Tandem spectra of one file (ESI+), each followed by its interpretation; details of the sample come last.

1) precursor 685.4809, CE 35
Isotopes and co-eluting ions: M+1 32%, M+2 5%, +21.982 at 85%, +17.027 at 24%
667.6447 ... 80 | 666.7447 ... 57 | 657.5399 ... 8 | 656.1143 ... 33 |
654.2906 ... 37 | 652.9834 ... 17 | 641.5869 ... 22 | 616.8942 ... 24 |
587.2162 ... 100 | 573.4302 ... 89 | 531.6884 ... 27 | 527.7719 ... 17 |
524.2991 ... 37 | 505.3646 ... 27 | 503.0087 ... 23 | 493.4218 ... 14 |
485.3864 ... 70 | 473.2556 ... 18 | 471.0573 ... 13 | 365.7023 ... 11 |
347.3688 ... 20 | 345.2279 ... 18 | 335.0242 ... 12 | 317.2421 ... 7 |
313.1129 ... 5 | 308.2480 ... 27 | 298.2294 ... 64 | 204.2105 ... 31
Best ion formula, uncertain: C38H70O8P+. This scan alone may not settle the call. Much of the strong signal is not assigned to this ion. Retention time: 42.8 min.

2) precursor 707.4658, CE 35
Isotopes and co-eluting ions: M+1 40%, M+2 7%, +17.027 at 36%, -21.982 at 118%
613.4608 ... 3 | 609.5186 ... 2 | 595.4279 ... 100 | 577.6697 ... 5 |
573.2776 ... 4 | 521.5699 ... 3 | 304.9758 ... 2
Tentatively the lipid PA 35:3 (C38H69O8P, [M+Na]+). Another ion of the same compound would help confirm this. Retention time: 42.8 min.

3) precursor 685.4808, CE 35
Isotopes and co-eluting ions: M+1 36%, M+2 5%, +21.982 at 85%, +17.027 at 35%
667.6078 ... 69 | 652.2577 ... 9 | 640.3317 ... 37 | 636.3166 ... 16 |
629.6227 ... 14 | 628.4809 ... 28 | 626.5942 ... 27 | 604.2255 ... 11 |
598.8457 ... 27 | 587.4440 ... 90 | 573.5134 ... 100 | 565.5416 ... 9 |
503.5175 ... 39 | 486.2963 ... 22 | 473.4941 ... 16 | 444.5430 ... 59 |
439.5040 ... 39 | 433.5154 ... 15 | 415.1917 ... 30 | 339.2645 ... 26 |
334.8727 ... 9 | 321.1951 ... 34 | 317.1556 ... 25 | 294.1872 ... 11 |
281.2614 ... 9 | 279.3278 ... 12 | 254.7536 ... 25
Best ion formula, uncertain: C38H70O8P+. This scan alone may not settle the call. Retention time: 42.8 min.

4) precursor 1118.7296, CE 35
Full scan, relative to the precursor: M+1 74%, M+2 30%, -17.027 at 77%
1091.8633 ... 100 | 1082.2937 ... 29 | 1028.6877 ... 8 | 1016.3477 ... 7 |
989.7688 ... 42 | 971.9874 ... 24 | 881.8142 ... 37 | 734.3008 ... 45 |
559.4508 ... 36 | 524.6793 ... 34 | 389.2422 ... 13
Best ion formula, uncertain: C60H96N9O11+. Another ion of the same compound would help confirm this. Much of the strong signal is not assigned to this ion. Retention time: 42.9 min.

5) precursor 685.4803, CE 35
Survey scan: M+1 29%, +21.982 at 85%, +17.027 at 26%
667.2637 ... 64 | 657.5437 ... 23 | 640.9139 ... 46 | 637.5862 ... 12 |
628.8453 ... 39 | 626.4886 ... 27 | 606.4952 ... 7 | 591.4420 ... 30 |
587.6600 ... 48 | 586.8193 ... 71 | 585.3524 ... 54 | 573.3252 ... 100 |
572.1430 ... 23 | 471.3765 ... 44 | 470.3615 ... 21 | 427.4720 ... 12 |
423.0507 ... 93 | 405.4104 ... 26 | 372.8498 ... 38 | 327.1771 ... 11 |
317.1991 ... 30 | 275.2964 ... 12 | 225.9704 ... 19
Best ion formula, uncertain: C38H70O8P+. This scan alone may not settle the call. Much of the strong signal is not assigned to this ion. Retention time: 42.9 min.

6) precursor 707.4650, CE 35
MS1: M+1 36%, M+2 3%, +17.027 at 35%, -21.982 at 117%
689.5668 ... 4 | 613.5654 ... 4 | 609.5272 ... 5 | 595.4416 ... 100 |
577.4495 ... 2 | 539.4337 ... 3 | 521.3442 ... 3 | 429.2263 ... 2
Tentatively the lipid PA 35:3 (C38H69O8P, [M+Na]+). Another ion of the same compound would help confirm this. Retention time: 42.9 min.

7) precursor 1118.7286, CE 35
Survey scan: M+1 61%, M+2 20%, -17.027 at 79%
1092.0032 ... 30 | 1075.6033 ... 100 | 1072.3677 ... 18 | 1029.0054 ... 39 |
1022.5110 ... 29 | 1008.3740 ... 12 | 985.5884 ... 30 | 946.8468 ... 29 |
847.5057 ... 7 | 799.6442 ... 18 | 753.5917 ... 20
Best ion formula, uncertain: C60H96N9O11+. Another ion of the same compound would help confirm this. Much of the strong signal is not assigned to this ion. Retention time: 42.9 min.

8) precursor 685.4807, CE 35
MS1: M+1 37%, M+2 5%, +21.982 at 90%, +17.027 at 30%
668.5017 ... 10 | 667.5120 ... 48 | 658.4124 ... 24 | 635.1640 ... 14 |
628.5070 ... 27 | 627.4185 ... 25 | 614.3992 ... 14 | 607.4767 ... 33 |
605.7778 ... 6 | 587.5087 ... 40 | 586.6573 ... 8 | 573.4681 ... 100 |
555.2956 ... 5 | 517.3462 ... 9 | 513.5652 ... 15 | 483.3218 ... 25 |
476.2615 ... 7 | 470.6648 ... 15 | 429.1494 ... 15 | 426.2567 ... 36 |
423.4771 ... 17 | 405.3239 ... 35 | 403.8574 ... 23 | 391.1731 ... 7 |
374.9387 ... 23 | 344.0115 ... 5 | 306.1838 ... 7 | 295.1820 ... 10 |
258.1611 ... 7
Best ion formula, uncertain: C38H70O8P+. This scan alone may not settle the call. Retention time: 42.9 min.

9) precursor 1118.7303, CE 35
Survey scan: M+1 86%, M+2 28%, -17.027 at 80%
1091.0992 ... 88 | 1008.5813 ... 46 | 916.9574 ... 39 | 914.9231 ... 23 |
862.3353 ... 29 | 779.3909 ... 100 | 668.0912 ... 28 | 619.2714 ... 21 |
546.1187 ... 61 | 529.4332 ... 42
Best ion formula, uncertain: C60H96N9O11+. Another ion of the same compound would help confirm this. Much of the strong signal is not assigned to this ion. Retention time: 42.9 min.

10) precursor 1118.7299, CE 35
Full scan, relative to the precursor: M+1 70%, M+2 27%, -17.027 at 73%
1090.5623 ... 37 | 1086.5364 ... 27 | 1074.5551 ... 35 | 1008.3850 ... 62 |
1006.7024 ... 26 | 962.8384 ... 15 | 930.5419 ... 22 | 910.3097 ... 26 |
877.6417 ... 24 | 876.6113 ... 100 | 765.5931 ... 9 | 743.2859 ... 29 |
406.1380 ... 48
Best ion formula, uncertain: C60H96N9O11+. Another ion of the same compound would help confirm this. Much of the strong signal is not assigned to this ion. Retention time: 43.0 min.

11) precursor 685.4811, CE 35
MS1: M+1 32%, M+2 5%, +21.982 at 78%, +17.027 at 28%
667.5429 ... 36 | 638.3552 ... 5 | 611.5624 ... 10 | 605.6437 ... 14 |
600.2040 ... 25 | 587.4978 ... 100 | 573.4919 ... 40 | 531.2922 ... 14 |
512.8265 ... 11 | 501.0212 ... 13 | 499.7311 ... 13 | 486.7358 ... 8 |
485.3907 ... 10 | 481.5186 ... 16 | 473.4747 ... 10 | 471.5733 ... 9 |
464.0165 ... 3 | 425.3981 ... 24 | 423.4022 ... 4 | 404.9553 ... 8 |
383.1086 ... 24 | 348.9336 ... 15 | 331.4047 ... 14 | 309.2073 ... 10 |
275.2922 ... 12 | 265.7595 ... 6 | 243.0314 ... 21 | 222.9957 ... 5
Best ion formula, uncertain: C38H70O8P+. Much of the strong signal is not assigned to this ion. Retention time: 43.0 min.

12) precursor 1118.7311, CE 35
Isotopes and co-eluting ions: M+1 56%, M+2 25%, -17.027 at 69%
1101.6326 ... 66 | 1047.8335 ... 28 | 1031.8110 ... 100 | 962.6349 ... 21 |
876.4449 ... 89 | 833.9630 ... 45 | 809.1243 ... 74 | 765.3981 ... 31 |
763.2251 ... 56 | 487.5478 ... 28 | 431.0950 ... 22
Best ion formula, uncertain: C60H96N9O11+. Another ion of the same compound would help confirm this. Much of the strong signal is not assigned to this ion. Retention time: 43.0 min.

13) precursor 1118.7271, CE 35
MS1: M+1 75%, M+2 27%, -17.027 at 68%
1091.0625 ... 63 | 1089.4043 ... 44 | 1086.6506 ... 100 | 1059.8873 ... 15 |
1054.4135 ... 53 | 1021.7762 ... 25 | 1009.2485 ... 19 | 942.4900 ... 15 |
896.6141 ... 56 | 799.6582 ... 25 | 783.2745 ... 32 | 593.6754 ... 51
Best ion formula, uncertain: C60H96N9O11+. Another ion of the same compound would help confirm this. Much of the strong signal is not assigned to this ion. Retention time: 43.0 min.

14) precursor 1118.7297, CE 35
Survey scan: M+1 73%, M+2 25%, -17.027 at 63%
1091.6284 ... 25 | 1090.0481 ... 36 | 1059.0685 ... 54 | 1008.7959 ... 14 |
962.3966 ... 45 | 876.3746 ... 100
Best ion formula, uncertain: C60H96N9O11+. Another ion of the same compound would help confirm this. Much of the strong signal is not assigned to this ion. Retention time: 43.1 min.

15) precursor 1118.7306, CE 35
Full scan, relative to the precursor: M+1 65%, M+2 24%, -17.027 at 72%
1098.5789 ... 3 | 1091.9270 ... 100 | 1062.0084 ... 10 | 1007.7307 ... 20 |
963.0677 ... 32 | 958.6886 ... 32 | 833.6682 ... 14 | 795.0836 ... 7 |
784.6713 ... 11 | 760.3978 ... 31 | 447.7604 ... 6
Best ion formula, uncertain: C60H96N9O11+. Another ion of the same compound would help confirm this. Much of the strong signal is not assigned to this ion. Retention time: 43.1 min.

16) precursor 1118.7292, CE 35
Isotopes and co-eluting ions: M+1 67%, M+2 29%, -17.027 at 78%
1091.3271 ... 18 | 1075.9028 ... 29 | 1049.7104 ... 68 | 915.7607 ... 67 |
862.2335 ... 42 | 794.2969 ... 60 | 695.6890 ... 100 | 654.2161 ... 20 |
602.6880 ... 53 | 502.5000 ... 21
Best ion formula, uncertain: C60H96N9O11+. Another ion of the same compound would help confirm this. Retention time: 43.1 min.

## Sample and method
Species named by the depositors: Brassica oleracea var. capitata
Acquired on: LTQ-FT (Thermo Fisher Scientific)
This injection: organism: Brassica oleracea var. capitata; tissue: leaf; cultivar: Satsukiou
Title: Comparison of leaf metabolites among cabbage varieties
